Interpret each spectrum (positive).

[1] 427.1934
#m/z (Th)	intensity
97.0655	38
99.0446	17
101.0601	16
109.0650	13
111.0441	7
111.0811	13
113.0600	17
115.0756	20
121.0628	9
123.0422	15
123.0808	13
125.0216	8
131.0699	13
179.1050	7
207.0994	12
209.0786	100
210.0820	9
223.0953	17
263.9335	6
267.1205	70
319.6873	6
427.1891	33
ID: By mass alone: 123.0808 C8H11O+, 115.0756 C6H11O2+, 113.0600 C6H9O2+, 111.0811 C7H11O+, 111.0441 C6H7O2+, 109.0650 C7H9O+, 101.0601 C5H9O2+, 99.0446 C5H7O2+, 97.0655 C6H9O+. Ranked ion formulas (unconfirmed): C19H32NaO9+ (89% of fragment height). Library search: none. RT = 2.0 min

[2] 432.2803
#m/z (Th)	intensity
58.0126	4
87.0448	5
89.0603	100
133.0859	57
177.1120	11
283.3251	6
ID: [M+NH4]+ of C18H38O10, probably Nonaethylene glycol, OCCOCCOCCOCCOCCOCCOCCOCCOCCO. Likely class: Organooxygen compounds. RT = 1.9 min.
Candidates for C18H38O10 [M+NH4]+, with the chance of each: Nonaethylene glycol, OCCOCCOCCOCCOCCOCCOCCOCCOCCO, p=87%; none of these, p=13%
Fragment ions: 177.1120 C8H17O4+; 133.0859 C6H13O3+; 89.0603 C4H9O2+; 87.0448 C4H7O2+

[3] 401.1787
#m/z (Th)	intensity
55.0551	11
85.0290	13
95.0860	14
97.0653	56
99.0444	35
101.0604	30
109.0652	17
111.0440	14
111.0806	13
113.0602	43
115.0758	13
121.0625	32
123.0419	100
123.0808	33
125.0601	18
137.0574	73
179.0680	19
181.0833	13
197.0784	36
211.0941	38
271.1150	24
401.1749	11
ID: Ion formula probably C17H30NaO9+. RT = 2.2 min.
Fragment ions: 401.1749 precursor; 271.1150 C11H20NaO6+; 211.0941 C9H16NaO4+; 197.0784 C8H14NaO4+; 181.0833 C8H14NaO3+; 179.0680 C8H12NaO3+; 137.0574 C6H10NaO2+; 125.0601 C7H9O2+; 123.0808 C8H11O+; 123.0419 C5H8NaO2+; 121.0625 C6H10NaO+; 115.0758 C6H11O2+; 113.0602 C6H9O2+; 111.0806 C7H11O+; 111.0440 C6H7O2+; 109.0652 C7H9O+; 101.0604 C5H9O2+; 99.0444 C5H7O2+; 97.0653 C6H9O+; 95.0860 C7H11+; 85.0290 C4H5O2+; 55.0551 C4H7+

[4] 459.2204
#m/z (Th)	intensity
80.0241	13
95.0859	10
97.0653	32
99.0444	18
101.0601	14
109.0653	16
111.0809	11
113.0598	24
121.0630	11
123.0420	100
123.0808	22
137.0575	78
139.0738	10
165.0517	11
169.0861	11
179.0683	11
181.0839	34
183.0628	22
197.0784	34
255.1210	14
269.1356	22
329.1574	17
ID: By mass alone: 123.0808 C8H11O+, 113.0598 C6H9O2+, 111.0809 C7H11O+, 109.0653 C7H9O+, 101.0601 C5H9O2+, 99.0444 C5H7O2+, 97.0653 C6H9O+, 95.0859 C7H11+, 80.0241 C3H2N3+. Formula: undetermined. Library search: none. RT = 2.2 min

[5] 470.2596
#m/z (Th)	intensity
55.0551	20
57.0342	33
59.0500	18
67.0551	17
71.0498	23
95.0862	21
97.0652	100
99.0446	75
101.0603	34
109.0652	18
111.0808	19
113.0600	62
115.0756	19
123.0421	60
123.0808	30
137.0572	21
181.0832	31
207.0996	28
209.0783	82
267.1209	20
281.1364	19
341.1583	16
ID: Likely formula C20H36O11 ([M+NH4]+, ion C20H40NO11+). RT = 2.2 min.
Fragment ions: 123.0808 C8H11O+; 115.0756 C6H11O2+; 113.0600 C6H9O2+; 111.0808 C7H11O+; 109.0652 C7H9O+; 101.0603 C5H9O2+; 99.0446 C5H7O2+; 97.0652 C6H9O+; 95.0862 C7H11+; 71.0498 C4H7O+; 67.0551 C5H7+; 59.0500 C3H7O+; 57.0342 C3H5O+; 55.0551 C4H7+

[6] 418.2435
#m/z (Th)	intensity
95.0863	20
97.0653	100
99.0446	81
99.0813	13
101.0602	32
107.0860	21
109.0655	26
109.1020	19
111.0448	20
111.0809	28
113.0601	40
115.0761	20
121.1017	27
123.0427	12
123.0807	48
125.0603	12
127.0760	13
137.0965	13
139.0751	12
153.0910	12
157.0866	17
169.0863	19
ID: Ion formula probably C20H36NO8+. RT = 2.2 min.
Fragment ions: 169.0863 C9H13O3+; 157.0866 C8H13O3+; 153.0910 C9H13O2+; 139.0751 C8H11O2+; 137.0965 C9H13O+; 127.0760 C7H11O2+; 125.0603 C7H9O2+; 123.0807 C8H11O+; 121.1017 C9H13+; 115.0761 C6H11O2+; 113.0601 C6H9O2+; 111.0809 C7H11O+; 111.0448 C6H7O2+; 109.1020 C8H13+; 109.0655 C7H9O+; 107.0860 C8H11+; 101.0602 C5H9O2+; 99.0813 C6H11O+; 99.0446 C5H7O2+; 97.0653 C6H9O+; 95.0863 C7H11+

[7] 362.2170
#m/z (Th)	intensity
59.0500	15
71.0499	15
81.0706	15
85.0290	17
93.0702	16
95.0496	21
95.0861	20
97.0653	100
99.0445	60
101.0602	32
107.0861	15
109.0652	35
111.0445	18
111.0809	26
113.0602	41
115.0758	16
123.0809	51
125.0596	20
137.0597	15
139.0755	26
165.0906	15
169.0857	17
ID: Likely formula C17H28O7 ([M+NH4]+, ion C17H32NO7+). RT = 2.2 min.
Fragment ions: 169.0857 C9H13O3+; 165.0906 C10H13O2+; 139.0755 C8H11O2+; 137.0597 C8H9O2+; 125.0596 C7H9O2+; 123.0809 C8H11O+; 115.0758 C6H11O2+; 113.0602 C6H9O2+; 111.0809 C7H11O+; 111.0445 C6H7O2+; 109.0652 C7H9O+; 107.0861 C8H11+; 101.0602 C5H9O2+; 99.0445 C5H7O2+; 97.0653 C6H9O+; 95.0861 C7H11+; 95.0496 C6H7O+; 93.0702 C7H9+; 85.0290 C4H5O2+; 81.0706 C6H9+; 71.0499 C4H7O+; 59.0500 C3H7O+

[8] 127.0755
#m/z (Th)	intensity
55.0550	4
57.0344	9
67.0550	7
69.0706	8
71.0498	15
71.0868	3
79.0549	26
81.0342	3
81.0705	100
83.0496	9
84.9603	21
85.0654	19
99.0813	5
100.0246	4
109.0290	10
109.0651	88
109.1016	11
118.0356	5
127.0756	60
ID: Likely formula C7H10O2 ([M+H]+, ion C7H11O2+). RT = 1.9 min.
Fragment ions: 127.0756 precursor; 109.0651 C7H9O+ (loss of H2O); 99.0813 C6H11O+ (loss of CO); 85.0654 C5H9O+ (loss of C2H2O); 83.0496 C5H7O+ (loss of C2H4O); 81.0705 C6H9+ (loss of CH2O2); 79.0549 C6H7+ (loss of CH4O2); 71.0498 C4H7O+ (loss of C3H4O); 69.0706 C5H9+ (loss of C2H2O2); 67.0550 C5H7+ (loss of C2H4O2); 57.0344 C3H5O+ (loss of C4H6O); 55.0550 C4H7+ (loss of C3H4O2)

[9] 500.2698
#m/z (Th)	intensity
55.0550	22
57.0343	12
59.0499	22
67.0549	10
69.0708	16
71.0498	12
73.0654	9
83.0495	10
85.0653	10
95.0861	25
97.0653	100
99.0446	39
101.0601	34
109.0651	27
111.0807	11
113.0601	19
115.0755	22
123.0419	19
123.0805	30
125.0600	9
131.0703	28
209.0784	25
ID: By mass alone: 131.0703 C6H11O3+, 125.0600 C7H9O2+, 123.0805 C8H11O+, 115.0755 C6H11O2+, 113.0601 C6H9O2+, 111.0807 C7H11O+, 109.0651 C7H9O+, 101.0601 C5H9O2+, 99.0446 C5H7O2+, 97.0653 C6H9O+, 95.0861 C7H11+, 85.0653 C5H9O+, 83.0495 C5H7O+, 73.0654 C4H9O+, 71.0498 C4H7O+, 67.0549 C5H7+. Formula: undetermined. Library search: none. RT = 2.1 min

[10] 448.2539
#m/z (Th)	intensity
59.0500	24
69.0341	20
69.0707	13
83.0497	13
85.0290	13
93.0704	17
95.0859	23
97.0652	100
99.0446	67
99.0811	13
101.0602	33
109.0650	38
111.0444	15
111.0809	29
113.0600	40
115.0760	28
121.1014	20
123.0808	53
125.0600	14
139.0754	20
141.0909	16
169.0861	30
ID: Ion formula probably C21H38NO9+. Another ion of the same compound would help confirm this. RT = 2.2 min.
Fragment ions: 169.0861 C9H13O3+; 141.0909 C8H13O2+; 139.0754 C8H11O2+; 125.0600 C7H9O2+; 123.0808 C8H11O+; 121.1014 C9H13+; 115.0760 C6H11O2+; 113.0600 C6H9O2+; 111.0809 C7H11O+; 111.0444 C6H7O2+; 109.0650 C7H9O+; 101.0602 C5H9O2+; 99.0811 C6H11O+; 99.0446 C5H7O2+; 97.0652 C6H9O+; 95.0859 C7H11+; 93.0704 C7H9+; 85.0290 C4H5O2+; 83.0497 C5H7O+; 69.0707 C5H9+; 69.0341 C4H5O+; 59.0500 C3H7O+

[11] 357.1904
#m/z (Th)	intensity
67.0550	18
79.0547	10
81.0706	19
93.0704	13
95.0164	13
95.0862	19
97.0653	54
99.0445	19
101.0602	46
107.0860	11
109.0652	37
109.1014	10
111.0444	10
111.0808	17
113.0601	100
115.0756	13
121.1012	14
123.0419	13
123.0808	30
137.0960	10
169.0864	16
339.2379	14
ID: Ion formula probably C18H29O7+. Another ion of the same compound would help confirm this. RT = 2.2 min.
Fragment ions: 169.0864 C9H13O3+; 137.0960 C9H13O+; 123.0808 C8H11O+; 121.1012 C9H13+; 115.0756 C6H11O2+; 113.0601 C6H9O2+; 111.0808 C7H11O+; 111.0444 C6H7O2+; 109.1014 C8H13+; 109.0652 C7H9O+; 107.0860 C8H11+; 101.0602 C5H9O2+; 99.0445 C5H7O2+; 97.0653 C6H9O+; 95.0862 C7H11+; 93.0704 C7H9+; 81.0706 C6H9+; 79.0547 C6H7+; 67.0550 C5H7+

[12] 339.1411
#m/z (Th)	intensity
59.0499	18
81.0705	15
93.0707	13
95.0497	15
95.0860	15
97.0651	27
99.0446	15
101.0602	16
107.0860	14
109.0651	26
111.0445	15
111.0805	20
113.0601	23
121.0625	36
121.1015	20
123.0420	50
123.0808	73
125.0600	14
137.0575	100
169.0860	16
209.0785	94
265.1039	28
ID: Ion formula probably C15H24NaO7+. RT = 2.2 min.
Fragment ions: 209.0785 C9H14NaO4+; 169.0860 C9H13O3+; 137.0575 C6H10NaO2+; 125.0600 C7H9O2+; 123.0808 C8H11O+; 123.0420 C5H8NaO2+; 121.1015 C9H13+; 121.0625 C6H10NaO+; 113.0601 C6H9O2+; 111.0805 C7H11O+; 111.0445 C6H7O2+; 109.0651 C7H9O+; 107.0860 C8H11+; 101.0602 C5H9O2+; 99.0446 C5H7O2+; 97.0651 C6H9O+; 95.0860 C7H11+; 95.0497 C6H7O+; 93.0707 C7H9+; 81.0705 C6H9+; 59.0499 C3H7O+

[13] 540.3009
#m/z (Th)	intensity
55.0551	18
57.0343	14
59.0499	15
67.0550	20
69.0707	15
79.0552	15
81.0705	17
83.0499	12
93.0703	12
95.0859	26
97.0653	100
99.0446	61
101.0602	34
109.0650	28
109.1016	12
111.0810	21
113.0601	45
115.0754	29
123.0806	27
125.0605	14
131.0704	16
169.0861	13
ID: By mass alone: 131.0704 C6H11O3+, 125.0605 C7H9O2+, 123.0806 C8H11O+, 115.0754 C6H11O2+, 113.0601 C6H9O2+, 111.0810 C7H11O+, 109.1016 C8H13+, 109.0650 C7H9O+, 101.0602 C5H9O2+, 99.0446 C5H7O2+, 97.0653 C6H9O+, 95.0859 C7H11+, 93.0703 C7H9+, 81.0705 C6H9+. Ranked ion formulas (unconfirmed): C28H48NO5P2+ (79% of fragment height); C24H46NO12+ (76% of fragment height). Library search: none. RT = 2.2 min

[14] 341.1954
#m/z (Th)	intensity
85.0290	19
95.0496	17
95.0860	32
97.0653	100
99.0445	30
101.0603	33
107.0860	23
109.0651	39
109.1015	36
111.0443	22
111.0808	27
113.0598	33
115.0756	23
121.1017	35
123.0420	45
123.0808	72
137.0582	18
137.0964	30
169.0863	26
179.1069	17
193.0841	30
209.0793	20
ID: Ion formula probably C18H29O6+. RT = 2.1 min.
Fragment ions: 179.1069 C11H15O2+; 169.0863 C9H13O3+; 137.0964 C9H13O+; 123.0808 C8H11O+; 121.1017 C9H13+; 115.0756 C6H11O2+; 113.0598 C6H9O2+; 111.0808 C7H11O+; 111.0443 C6H7O2+; 109.1015 C8H13+; 109.0651 C7H9O+; 107.0860 C8H11+; 101.0603 C5H9O2+; 99.0445 C5H7O2+; 97.0653 C6H9O+; 95.0860 C7H11+; 95.0496 C6H7O+; 85.0290 C4H5O2+

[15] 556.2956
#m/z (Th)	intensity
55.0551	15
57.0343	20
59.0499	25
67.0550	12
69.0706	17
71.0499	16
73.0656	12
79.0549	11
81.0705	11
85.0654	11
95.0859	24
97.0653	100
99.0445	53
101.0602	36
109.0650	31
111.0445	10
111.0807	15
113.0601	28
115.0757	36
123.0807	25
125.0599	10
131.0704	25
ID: By mass alone: 131.0704 C6H11O3+, 125.0599 C7H9O2+, 123.0807 C8H11O+, 115.0757 C6H11O2+, 113.0601 C6H9O2+, 111.0807 C7H11O+, 111.0445 C6H7O2+, 109.0650 C7H9O+, 101.0602 C5H9O2+, 99.0445 C5H7O2+, 97.0653 C6H9O+, 95.0859 C7H11+, 85.0654 C5H9O+, 81.0705 C6H9+, 79.0549 C6H7+, 69.0706 C5H9+. Ranked ion formulas (unconfirmed): C24H46NO13+ (75% of fragment height). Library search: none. RT = 2.2 min

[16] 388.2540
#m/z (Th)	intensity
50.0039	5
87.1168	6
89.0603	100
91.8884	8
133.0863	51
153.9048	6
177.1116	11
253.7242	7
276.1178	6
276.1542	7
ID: [M+NH4]+ of C16H34O9, probably Octaethylene glycol, OCCOCCOCCOCCOCCOCCOCCOCCO. Likely class: Organooxygen compounds. RT = 1.9 min.
Candidates for C16H34O9 [M+NH4]+, with the chance of each: Octaethylene glycol, OCCOCCOCCOCCOCCOCCOCCOCCO, p=89%; none of these, p=11%
Fragment ions: 133.0863 C6H13O3+; 89.0603 C4H9O2+; 87.1168 C6H15+

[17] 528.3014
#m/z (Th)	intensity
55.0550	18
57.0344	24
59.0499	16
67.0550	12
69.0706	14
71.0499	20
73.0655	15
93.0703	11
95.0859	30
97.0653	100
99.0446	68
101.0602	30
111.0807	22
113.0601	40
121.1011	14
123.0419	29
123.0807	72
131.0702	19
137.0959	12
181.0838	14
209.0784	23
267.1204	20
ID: By mass alone: 137.0959 C9H13O+, 131.0702 C6H11O3+, 123.0807 C8H11O+, 121.1011 C9H13+, 113.0601 C6H9O2+, 111.0807 C7H11O+, 101.0602 C5H9O2+, 99.0446 C5H7O2+, 97.0653 C6H9O+, 95.0859 C7H11+, 93.0703 C7H9+, 73.0655 C4H9O+. Formula: undetermined. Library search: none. RT = 2.2 min

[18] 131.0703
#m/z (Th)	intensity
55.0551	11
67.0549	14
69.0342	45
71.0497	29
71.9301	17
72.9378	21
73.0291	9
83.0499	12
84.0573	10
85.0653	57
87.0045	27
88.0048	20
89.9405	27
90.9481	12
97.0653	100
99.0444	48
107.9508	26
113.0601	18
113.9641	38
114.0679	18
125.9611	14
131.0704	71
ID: Likely formula C6H10O3 ([M+H]+, ion C6H11O3+). RT = 2.1 min

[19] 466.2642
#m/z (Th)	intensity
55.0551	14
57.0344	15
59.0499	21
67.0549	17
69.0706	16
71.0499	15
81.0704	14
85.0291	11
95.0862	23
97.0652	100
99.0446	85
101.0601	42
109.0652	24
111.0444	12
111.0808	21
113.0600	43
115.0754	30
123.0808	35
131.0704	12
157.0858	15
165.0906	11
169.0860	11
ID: Likely formula C21H36O10 ([M+NH4]+, ion C21H40NO10+). RT = 2.2 min.
Fragment ions: 169.0860 C9H13O3+; 165.0906 C10H13O2+; 157.0858 C8H13O3+; 131.0704 C6H11O3+; 123.0808 C8H11O+; 115.0754 C6H11O2+; 113.0600 C6H9O2+; 111.0808 C7H11O+; 111.0444 C6H7O2+; 109.0652 C7H9O+; 101.0601 C5H9O2+; 99.0446 C5H7O2+; 97.0652 C6H9O+; 95.0862 C7H11+; 85.0291 C4H5O2+; 81.0704 C6H9+; 71.0499 C4H7O+; 69.0706 C5H9+; 67.0549 C5H7+; 59.0499 C3H7O+; 57.0344 C3H5O+; 55.0551 C4H7+

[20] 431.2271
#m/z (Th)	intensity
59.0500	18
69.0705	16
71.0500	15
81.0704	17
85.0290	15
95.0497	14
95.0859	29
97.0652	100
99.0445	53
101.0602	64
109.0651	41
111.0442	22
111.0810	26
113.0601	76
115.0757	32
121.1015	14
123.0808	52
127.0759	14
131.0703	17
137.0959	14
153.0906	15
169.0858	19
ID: Ion formula probably C21H35O9+. This spectrum alone may not be enough to confirm it. RT = 2.2 min.
Fragment ions: 169.0858 C9H13O3+; 153.0906 C9H13O2+; 137.0959 C9H13O+; 131.0703 C6H11O3+; 127.0759 C7H11O2+; 123.0808 C8H11O+; 121.1015 C9H13+; 115.0757 C6H11O2+; 113.0601 C6H9O2+; 111.0810 C7H11O+; 111.0442 C6H7O2+; 109.0651 C7H9O+; 101.0602 C5H9O2+; 99.0445 C5H7O2+; 97.0652 C6H9O+; 95.0859 C7H11+; 95.0497 C6H7O+; 85.0290 C4H5O2+; 81.0704 C6H9+; 71.0500 C4H7O+; 69.0705 C5H9+; 59.0500 C3H7O+

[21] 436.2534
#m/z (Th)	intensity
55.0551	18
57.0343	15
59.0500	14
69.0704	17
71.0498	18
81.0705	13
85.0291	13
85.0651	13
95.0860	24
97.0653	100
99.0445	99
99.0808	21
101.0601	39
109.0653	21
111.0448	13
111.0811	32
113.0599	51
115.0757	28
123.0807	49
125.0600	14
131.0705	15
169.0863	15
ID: Likely formula C20H34O9 ([M+NH4]+, ion C20H38NO9+). RT = 2.2 min.
Fragment ions: 169.0863 C9H13O3+; 131.0705 C6H11O3+; 125.0600 C7H9O2+; 123.0807 C8H11O+; 115.0757 C6H11O2+; 113.0599 C6H9O2+; 111.0811 C7H11O+; 111.0448 C6H7O2+; 109.0653 C7H9O+; 101.0601 C5H9O2+; 99.0808 C6H11O+; 99.0445 C5H7O2+; 97.0653 C6H9O+; 95.0860 C7H11+; 85.0651 C5H9O+; 85.0291 C4H5O2+; 81.0705 C6H9+; 71.0498 C4H7O+; 69.0704 C5H9+; 59.0500 C3H7O+; 57.0343 C3H5O+; 55.0551 C4H7+

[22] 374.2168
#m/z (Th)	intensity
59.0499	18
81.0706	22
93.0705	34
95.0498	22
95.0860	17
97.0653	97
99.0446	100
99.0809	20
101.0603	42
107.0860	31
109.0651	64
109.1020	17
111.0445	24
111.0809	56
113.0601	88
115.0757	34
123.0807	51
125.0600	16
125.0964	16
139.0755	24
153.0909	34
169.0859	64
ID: Likely formula C18H28O7 ([M+NH4]+, ion C18H32NO7+). RT = 2.2 min.
Fragment ions: 169.0859 C9H13O3+; 153.0909 C9H13O2+; 139.0755 C8H11O2+; 125.0964 C8H13O+; 125.0600 C7H9O2+; 123.0807 C8H11O+; 115.0757 C6H11O2+; 113.0601 C6H9O2+; 111.0809 C7H11O+; 111.0445 C6H7O2+; 109.1020 C8H13+; 109.0651 C7H9O+; 107.0860 C8H11+; 101.0603 C5H9O2+; 99.0809 C6H11O+; 99.0446 C5H7O2+; 97.0653 C6H9O+; 95.0860 C7H11+; 95.0498 C6H7O+; 93.0705 C7H9+; 81.0706 C6H9+; 59.0499 C3H7O+

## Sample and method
Acquired on: Q Exactive
Sample metadata: method: C18 RP-UHPLC, positive LC-MS/MS, Q Exactive; run type: blank
Dataset: SEED - Hyperbaric Follow-Up Nov 2020
Keywords: human, fecal
